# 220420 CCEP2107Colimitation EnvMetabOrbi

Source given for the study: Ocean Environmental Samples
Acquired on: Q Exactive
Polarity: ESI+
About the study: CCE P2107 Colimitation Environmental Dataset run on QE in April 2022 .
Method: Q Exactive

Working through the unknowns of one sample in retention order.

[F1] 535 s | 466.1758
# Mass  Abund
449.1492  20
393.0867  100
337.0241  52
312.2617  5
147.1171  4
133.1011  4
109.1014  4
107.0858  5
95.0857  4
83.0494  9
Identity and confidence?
Mass differences fit NH3 to 449.1492. Candidate ion formulas, none certain: C28H24N3O4+, score 0.56. Top candidate: [M+H]+ of C28H23N3O4. Assuming C28H24N3O4+: peaks explained: 449.1492 C28H21N2O4+, 393.0867 C24H13N2O4+, 109.1014 C8H13+, 107.0858 C8H11+, 95.0857 C7H11+, 83.0494 C5H7O+.

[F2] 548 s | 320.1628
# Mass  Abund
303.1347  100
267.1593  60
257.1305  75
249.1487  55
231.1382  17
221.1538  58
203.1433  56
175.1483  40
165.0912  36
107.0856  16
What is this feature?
The ion is C15H27ClNO4+.
Peaks: 257.1305 C14H22ClO2+ (CH5NO2 lost); 221.1538 C14H21O2+ (CH6ClNO2 lost); 203.1433 C14H19O+ (CH8ClNO3 lost); 175.1483 C13H19+ (C2H8ClNO4 lost); 165.0912 C10H13O2+ (C5H14ClNO2 lost); 107.0856 C8H11+

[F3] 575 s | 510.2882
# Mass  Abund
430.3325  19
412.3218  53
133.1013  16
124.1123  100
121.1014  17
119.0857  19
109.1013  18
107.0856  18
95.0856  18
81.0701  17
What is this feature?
Best ion formula, uncertain: C27H44NO6S+.
Peaks: 430.3325 C27H44NO3+ (SO3 lost); 412.3218 C27H42NO2+ (H2O4S lost); 124.1123 C8H14N+; 121.1014 C9H13+; 119.0857 C9H11+; 109.1013 C8H13+; 107.0856 C8H11+; 95.0856 C7H11+; 81.0701 C6H9+

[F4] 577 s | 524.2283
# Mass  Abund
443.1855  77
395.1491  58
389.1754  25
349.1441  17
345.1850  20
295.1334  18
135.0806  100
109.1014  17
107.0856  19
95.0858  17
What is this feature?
Ion C29H34NO8+, likely [M+NH4]+ of C29H30O8; structure open.
Peaks: 443.1855 C28H27O5+ (CH7NO3 lost); 395.1491 C23H23O6+ (C6H11NO2 lost); 389.1754 C25H25O4+ (C4H9NO4 lost); 349.1441 C22H21O4+ (C7H13NO4 lost); 345.1850 C24H25O2+ (C5H9NO6 lost); 295.1334 C19H19O3+; 135.0806 C9H11O+; 109.1014 C8H13+; 107.0856 C8H11+; 95.0858 C7H11+

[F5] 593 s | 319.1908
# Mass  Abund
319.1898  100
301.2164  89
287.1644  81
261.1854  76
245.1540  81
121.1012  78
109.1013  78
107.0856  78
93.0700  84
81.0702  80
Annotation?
The ion is C19H27O4+.
Peaks: 319.1898 C19H27O4+ precursor; 287.1644 C18H23O3+ (CH4O lost); 261.1854 C17H25O2+ (C2H2O2 lost); 245.1540 C16H21O2+ (C3H6O2 lost); 121.1012 C9H13+ (C10H14O4 lost); 109.1013 C8H13+; 107.0856 C8H11+; 93.0700 C7H9+; 81.0702 C6H9+

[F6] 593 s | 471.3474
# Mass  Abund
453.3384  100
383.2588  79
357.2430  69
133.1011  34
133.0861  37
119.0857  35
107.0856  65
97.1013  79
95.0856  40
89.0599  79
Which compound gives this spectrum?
Ion C30H47O4+, likely [M+H]+ of C30H46O4; structure open.
Peaks: 383.2588 C25H35O3+ (C5H12O lost); 357.2430 C23H33O3+ (C7H14O lost); 119.0857 C9H11+; 107.0856 C8H11+; 97.1013 C7H13+; 95.0856 C7H11+

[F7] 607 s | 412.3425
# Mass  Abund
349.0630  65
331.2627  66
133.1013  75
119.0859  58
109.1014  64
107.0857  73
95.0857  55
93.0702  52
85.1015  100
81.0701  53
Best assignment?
Ion C24H46NO4+, likely [M+NH4]+ of C24H42O4; structure open.
Peaks: 331.2627 C22H35O2+ (C2H11NO2 lost); 119.0859 C9H11+; 109.1014 C8H13+; 107.0857 C8H11+; 95.0857 C7H11+; 93.0702 C7H9+; 85.1015 C6H13+; 81.0701 C6H9+

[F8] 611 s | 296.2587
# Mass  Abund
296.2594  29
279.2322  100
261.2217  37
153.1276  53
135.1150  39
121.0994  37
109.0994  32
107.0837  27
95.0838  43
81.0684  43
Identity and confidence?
The ion is C18H34NO2+. This scan alone may not settle the call.

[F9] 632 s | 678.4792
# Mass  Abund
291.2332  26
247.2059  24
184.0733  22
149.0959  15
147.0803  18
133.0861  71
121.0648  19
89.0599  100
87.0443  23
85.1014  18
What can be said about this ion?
[M+NH4]+ of C35H64O11; a weak lead is CCCCCCCCCc1ccc(OCCOCCOCCOCCOCCOCCOCCOCCOCCOCCO)cc1 or something close to it.
Peaks: 247.2059 C17H27O+; 184.0733 C9H12O4+•; 149.0959 C10H13O+; 147.0803 C10H11O+; 121.0648 C8H9O+; 89.0599 C4H9O2+; 87.0443 C4H7O2+; 85.1014 C6H13+
Candidates for C35H64O11 [M+NH4]+, with the chance of each: CCCCCCCCCc1ccc(OCCOCCOCCOCCOCCOCCOCCOCCOCCOCCO)cc1 17%; CCCCCCC(C)(C)c1ccc(OCCOCCOCCOCCOCCOCCOCCOCCOCCOCCO)cc1 14%; CC(C)CC(C)CC(C)c1ccc(OCCOCCOCCOCCOCCOCCOCCOCCOCCOCCO)cc1 6%; something else 63%

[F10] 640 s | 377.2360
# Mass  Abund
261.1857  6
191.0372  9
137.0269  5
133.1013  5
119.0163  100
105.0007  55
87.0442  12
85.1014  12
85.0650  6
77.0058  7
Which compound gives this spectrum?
Ion C19H37O5S+, likely [M+H]+ of C19H36O5S; structure open.
Peaks: 261.1857 C17H25O2+ (C2H12O3S lost); 191.0372 C7H11O4S+ (C12H26O lost); 137.0269 C4H9O3S+; 119.0163 C4H7O2S+; 105.0007 C3H5O2S+; 87.0442 C4H7O2+; 85.1014 C6H13+; 85.0650 C5H9O+; 77.0058 C2H5OS+

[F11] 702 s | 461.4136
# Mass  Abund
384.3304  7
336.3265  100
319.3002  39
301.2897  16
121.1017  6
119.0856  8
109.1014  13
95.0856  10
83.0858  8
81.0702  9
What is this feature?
By mass alone: 121.1017 C9H13+, 119.0856 C9H11+, 109.1014 C8H13+, 95.0856 C7H11+, 83.0858 C6H11+, 81.0702 C6H9+.

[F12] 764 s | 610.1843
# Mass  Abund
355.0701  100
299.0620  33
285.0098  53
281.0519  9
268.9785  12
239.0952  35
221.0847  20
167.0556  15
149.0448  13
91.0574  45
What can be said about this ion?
Reads as siloxane background ion.

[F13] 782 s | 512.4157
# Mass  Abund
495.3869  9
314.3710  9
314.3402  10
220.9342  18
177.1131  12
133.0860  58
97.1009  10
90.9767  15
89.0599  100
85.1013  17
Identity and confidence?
Ion C26H58NO8+, likely [M+NH4]+ of C26H54O8; structure open.
Peaks: 177.1131 C8H17O4+; 97.1009 C7H13+; 89.0599 C4H9O2+; 85.1013 C6H13+
Candidates for C26H54O8 [M+NH4]+, with the chance of each: Dodecylheptaglycol, CCCCCCCCCCCCOCCOCCOCCOCCOCCOCCOCCO 30%; CCCCCCCCCCC(C)OCCOCCOCCOCCOCCOCCOCCO (in silico) 5%; something else 65%
